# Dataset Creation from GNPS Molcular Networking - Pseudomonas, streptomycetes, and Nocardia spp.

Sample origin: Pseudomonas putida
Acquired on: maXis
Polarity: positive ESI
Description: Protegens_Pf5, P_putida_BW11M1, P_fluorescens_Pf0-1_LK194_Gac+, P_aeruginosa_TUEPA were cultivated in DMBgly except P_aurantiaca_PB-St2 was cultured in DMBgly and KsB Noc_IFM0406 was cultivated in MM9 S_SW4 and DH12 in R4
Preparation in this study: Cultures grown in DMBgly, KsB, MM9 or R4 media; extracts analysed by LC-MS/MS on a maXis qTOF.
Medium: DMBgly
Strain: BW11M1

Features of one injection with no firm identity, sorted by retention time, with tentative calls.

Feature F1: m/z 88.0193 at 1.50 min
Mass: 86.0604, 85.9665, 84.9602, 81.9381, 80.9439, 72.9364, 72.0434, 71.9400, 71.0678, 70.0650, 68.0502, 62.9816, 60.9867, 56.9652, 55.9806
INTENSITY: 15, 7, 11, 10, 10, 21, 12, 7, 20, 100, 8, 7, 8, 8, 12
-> No formula scored well. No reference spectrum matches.

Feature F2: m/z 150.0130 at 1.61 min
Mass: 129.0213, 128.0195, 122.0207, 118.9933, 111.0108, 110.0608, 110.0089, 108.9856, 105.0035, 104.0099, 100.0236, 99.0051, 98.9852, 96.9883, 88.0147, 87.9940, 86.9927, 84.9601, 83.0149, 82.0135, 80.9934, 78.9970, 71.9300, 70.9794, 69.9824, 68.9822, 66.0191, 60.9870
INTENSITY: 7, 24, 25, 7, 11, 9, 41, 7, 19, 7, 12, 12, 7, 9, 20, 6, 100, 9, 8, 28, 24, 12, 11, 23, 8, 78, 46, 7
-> No formula scored well. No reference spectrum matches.

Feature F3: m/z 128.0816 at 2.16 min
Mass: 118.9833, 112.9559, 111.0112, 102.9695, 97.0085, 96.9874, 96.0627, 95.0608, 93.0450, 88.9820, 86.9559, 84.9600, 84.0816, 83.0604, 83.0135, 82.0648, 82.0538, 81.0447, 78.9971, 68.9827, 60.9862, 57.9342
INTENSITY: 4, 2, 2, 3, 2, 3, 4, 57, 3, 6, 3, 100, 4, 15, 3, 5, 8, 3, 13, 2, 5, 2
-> Mass differences fit CH3NO to 83.0604. Ion C5H10N3O+, likely [M+H]+ of C5H9N3O; structure open. Some main peaks are unassigned, so the spectrum may be mixed.
